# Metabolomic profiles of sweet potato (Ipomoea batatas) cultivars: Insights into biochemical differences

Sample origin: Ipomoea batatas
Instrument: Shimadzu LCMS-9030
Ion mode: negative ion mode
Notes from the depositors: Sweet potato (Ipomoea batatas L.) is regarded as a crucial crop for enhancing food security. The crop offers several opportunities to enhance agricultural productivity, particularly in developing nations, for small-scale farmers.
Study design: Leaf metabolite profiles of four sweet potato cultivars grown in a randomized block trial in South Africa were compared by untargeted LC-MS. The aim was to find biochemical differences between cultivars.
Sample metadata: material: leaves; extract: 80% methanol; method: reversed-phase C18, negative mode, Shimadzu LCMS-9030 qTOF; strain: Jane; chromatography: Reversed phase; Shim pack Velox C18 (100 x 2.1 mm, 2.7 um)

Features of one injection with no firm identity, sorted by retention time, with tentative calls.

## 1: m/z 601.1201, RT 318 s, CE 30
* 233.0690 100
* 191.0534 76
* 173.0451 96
Ion formula C28H25O15-; adduct and structure open. A better scan would help confirm this.

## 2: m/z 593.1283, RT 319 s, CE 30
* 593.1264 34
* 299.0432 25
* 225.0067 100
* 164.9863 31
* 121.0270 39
Tentative composition C30H25O13-. A better scan would help confirm this. The spectrum may be mixed.

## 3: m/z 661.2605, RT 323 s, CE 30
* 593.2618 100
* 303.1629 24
Ion C31H36F7N4O4-, likely [M+HCOO]- of C30H35F7N4O2; structure open. A better scan would help confirm this.
Candidates for C30H35F7N4O2 [M+HCOO]-, with the chance of each: 0.35 Casopitant, CC(=O)N1CCN(C2CCN(C(=O)N(C)C(C)c3cc(C(F)(F)F)cc(C(F)(F)F)c3)C(c3ccc(F)cc3C)C2)CC1 | 0.65 none of these

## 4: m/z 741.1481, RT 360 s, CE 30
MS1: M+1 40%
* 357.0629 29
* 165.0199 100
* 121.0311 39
[M-H]- of C38H30O16; best candidate, uncertain: O=C(O)c1ccc(C(=O)OCCOC(=O)c2ccc(C(=O)OCCOC(=O)c3ccc(C(=O)OCCOC(=O)c4ccc(C(=O)O)cc4)cc3)cc2)cc1. A better scan would help confirm this.
Candidates for C38H30O16 [M-H]-, with the chance of each: 0.51 O=C(O)c1ccc(C(=O)OCCOC(=O)c2ccc(C(=O)OCCOC(=O)c3ccc(C(=O)OCCOC(=O)c4ccc(C(=O)O)cc4)cc3)cc2)cc1 | 0.49 none of these

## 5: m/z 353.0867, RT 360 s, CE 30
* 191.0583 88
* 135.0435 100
Ion formula C16H17O9-; adduct and structure open. A better scan would help confirm this. Much of the strong signal is not assigned to this ion.

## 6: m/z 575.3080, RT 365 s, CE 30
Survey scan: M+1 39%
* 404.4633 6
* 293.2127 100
Tentative composition C28H47O12-. A better scan would help confirm this.

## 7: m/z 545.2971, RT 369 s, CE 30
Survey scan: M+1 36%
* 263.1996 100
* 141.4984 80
Tentative composition C27H45O11-. A better scan would help confirm this.
Candidates for C26H44O9 [M+HCOO]-, with the chance of each: 0.19 Mupirocin, CC(=CC(=O)OCCCCCCCCC(=O)O)CC1OCC(CC2OC2C(C)C(C)O)C(O)C1O | 0.81 none of these

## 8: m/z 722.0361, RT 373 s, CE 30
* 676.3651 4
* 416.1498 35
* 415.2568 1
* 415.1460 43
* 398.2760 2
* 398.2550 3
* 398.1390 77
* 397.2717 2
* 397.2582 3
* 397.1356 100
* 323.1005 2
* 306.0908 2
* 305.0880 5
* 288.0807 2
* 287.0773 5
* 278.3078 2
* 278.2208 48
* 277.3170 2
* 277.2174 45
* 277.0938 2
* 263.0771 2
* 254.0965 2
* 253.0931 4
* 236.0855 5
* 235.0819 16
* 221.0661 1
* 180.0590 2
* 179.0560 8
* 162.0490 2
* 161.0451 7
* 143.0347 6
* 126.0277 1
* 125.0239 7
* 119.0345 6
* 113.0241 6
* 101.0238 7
By mass alone: 113.0241 C5H5O3-, 101.0238 C4H5O3-. The spectrum may be mixed.

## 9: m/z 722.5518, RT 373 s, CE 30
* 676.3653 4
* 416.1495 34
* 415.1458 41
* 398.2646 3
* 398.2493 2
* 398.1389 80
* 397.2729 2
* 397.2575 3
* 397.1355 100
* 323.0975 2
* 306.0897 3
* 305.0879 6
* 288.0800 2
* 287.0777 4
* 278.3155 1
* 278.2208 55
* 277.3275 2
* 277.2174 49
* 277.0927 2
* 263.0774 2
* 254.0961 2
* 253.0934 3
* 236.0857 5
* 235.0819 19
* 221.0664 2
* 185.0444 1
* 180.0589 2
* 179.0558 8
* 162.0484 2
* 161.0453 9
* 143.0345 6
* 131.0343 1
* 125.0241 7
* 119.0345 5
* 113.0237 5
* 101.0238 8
By mass alone: 113.0237 C5H5O3-, 101.0238 C4H5O3-. The spectrum may be mixed.

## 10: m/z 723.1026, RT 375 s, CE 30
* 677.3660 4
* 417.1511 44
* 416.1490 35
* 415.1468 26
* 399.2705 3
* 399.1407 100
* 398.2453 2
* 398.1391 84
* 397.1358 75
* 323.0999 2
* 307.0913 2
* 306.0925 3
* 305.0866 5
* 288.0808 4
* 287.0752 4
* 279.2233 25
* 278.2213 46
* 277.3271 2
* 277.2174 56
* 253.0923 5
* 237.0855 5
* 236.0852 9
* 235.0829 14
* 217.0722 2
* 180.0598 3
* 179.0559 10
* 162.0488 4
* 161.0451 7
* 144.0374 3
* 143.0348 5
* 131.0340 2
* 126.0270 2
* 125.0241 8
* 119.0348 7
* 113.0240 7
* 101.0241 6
By mass alone: 113.0240 C5H5O3-, 101.0241 C4H5O3-. The spectrum may be mixed.

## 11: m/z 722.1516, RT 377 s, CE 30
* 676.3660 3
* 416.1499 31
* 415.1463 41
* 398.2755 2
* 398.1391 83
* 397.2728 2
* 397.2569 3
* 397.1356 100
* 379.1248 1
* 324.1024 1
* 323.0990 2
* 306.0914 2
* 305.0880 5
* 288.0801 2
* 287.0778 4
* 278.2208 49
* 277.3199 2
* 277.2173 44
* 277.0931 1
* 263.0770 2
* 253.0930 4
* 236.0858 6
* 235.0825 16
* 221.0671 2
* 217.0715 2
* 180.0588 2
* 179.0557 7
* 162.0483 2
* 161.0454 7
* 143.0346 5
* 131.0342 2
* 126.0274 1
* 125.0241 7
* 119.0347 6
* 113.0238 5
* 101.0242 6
Reads as multiply charged ion. Another ion of the same compound would help confirm this. The spectrum may be mixed.

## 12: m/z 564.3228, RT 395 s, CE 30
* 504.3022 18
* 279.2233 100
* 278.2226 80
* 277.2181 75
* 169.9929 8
Likely the lipid LPC 18:3 (C26H48NO7P, [M+HCOO]-). The selected precursor is its M+2 isotope peak. The spectrum may be mixed.

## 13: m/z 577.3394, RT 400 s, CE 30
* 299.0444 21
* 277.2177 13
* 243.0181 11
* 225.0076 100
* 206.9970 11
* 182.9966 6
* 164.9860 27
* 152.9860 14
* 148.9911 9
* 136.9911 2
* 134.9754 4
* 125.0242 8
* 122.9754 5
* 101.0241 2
Tentative formulas, best first: C29H53O9S-, score 0.17. The spectrum may be mixed.

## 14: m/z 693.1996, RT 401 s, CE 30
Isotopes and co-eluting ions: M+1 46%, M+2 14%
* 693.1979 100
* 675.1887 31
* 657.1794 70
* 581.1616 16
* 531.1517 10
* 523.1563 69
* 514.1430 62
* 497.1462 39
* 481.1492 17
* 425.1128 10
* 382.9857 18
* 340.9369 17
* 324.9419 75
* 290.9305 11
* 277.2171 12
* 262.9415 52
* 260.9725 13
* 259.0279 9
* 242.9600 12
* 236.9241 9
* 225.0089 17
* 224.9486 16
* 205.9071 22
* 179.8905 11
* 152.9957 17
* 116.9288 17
Losses from the precursor: H2O to 675.1887, 2 H2O to 657.1794.

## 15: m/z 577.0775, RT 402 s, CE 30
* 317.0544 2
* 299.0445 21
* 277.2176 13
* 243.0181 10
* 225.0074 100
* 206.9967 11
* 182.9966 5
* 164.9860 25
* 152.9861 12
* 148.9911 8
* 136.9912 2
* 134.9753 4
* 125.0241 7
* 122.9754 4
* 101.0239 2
Unknown. The spectrum may be mixed.

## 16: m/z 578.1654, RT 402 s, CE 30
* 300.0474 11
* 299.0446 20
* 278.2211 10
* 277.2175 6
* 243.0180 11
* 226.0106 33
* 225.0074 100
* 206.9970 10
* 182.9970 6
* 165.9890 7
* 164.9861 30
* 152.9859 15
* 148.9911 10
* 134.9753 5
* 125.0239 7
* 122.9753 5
No annotation. The spectrum may be mixed.
